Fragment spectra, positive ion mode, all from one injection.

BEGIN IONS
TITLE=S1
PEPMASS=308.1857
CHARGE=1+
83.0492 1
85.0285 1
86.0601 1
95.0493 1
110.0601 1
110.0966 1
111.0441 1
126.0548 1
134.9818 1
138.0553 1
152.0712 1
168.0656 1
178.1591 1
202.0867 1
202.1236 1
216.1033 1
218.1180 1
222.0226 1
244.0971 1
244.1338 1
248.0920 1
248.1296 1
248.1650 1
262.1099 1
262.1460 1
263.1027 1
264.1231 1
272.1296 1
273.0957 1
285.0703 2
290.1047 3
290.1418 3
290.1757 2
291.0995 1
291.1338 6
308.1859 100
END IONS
Tentative composition C17H26NO4+. RT = 0.7 min

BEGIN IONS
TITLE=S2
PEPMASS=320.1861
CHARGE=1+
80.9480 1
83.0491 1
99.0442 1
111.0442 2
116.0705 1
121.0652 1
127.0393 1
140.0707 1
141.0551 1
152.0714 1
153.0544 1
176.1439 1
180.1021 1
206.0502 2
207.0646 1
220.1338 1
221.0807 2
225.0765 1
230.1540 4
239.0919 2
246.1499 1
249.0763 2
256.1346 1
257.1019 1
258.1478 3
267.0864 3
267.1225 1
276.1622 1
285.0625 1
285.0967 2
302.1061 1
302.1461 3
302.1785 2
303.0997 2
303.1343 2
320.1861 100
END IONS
Tentative composition C18H26NO4+. A better scan would help confirm this. RT = 0.7 min

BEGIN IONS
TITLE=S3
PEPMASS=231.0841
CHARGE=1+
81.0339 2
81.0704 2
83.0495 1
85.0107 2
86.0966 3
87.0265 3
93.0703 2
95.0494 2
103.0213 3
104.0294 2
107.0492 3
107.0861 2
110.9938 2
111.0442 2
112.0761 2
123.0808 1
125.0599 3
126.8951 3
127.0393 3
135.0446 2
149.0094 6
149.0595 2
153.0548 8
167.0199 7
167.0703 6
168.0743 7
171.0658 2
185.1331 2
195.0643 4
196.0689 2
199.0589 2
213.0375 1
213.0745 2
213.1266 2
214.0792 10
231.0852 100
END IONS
Mass differences fit H2O to 213.0745, CH4O to 199.0589. Low-mass fragments fit 112.0761 C6H10NO+, 107.0861 C8H11+, 107.0492 C7H7O+, 95.0494 C6H7O+, 93.0703 C7H9+, 81.0704 C6H9+, 81.0339 C5H5O+. No formula scored well. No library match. RT = 0.8 min

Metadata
Source given for the study: environmental samples
Instrument: Q Exactive
Study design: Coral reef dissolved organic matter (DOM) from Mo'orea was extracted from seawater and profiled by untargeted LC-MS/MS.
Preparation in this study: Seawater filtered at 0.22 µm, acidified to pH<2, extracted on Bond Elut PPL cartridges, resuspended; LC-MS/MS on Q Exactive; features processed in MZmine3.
Method: Q Exactive LC-MS/MS, PPL extract
Setting: coral reef, Mo'orea
Material: seawater DOM (PPL extract)
Dataset: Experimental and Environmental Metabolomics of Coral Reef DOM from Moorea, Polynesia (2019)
